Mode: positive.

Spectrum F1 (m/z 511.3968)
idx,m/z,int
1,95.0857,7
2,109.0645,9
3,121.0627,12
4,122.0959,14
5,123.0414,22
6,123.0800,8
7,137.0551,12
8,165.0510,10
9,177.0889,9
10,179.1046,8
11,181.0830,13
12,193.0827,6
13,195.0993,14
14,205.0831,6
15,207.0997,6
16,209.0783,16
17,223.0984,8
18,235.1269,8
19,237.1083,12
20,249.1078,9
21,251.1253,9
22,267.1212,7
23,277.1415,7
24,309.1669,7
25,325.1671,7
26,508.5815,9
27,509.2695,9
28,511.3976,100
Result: Low-mass fragments fit 122.0959 C8H12N+, 109.0645 C7H9O+, 95.0857 C7H11+. It comes off at 426 s.

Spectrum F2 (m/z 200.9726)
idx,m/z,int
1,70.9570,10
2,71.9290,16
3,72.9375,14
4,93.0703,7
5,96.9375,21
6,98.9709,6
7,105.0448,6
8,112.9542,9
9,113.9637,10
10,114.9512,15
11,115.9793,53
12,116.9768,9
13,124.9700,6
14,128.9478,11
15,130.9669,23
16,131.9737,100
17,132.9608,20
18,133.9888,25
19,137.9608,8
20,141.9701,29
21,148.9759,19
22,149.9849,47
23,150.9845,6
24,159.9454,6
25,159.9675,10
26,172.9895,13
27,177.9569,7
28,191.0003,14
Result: Reads as inorganic or metal-containing ion. Estimated probability 0.65. It comes off at 563 s.

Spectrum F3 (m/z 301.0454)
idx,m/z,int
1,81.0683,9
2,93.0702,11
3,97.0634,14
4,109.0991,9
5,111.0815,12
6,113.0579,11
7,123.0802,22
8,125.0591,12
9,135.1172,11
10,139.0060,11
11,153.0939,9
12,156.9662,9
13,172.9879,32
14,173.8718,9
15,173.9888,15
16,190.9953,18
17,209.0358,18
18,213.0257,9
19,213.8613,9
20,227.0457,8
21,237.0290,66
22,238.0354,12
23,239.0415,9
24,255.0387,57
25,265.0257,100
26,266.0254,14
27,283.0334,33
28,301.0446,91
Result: Best ion formula, uncertain: C14H9N2O6+. It comes off at 570 s.

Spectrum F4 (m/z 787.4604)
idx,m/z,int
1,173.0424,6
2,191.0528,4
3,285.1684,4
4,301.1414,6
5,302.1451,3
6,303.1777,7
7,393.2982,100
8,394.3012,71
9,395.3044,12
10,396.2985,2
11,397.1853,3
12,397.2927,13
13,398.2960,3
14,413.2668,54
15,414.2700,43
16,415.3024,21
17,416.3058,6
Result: Best ion formula, uncertain: C42H68NaO12+. Estimated probability 0.53. It comes off at 406 s.
Peaks:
m/z 415.3024 C21H44NaO6+
m/z 413.2668 C26H37O4+
m/z 393.2982 C24H41O4+
m/z 303.1777 C13H28NaO6+
m/z 301.1414 C16H22NaO4+
m/z 285.1684 C15H25O5+
m/z 191.0528 C5H12NaO6+
m/z 173.0424 C5H10NaO5+

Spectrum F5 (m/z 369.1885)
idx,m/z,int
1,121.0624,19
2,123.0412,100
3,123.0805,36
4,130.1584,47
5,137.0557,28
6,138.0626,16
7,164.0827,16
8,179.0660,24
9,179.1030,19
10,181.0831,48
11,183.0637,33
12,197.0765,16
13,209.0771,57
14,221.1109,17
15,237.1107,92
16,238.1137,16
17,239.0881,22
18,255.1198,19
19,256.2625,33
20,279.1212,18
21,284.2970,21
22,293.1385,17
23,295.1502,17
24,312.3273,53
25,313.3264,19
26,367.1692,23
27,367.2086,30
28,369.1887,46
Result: Low-mass fragments fit 130.1584 C8H20N+. It comes off at 454 s.

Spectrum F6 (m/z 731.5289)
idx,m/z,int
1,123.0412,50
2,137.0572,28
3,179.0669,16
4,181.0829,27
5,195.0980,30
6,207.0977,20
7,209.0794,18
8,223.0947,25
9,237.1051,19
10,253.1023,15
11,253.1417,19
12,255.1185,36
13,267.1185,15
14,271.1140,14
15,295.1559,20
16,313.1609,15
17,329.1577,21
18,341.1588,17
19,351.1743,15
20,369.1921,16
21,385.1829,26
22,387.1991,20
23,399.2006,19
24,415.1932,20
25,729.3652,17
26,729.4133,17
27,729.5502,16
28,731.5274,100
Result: Unknown. It comes off at 413 s.

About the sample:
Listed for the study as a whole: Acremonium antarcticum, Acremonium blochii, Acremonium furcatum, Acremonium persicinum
MS platform: impact HD
Preparation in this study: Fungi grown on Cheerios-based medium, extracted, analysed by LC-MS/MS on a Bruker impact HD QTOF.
Medium: Cheerios-based medium
Method: LC-MS/MS, Bruker impact HD
Data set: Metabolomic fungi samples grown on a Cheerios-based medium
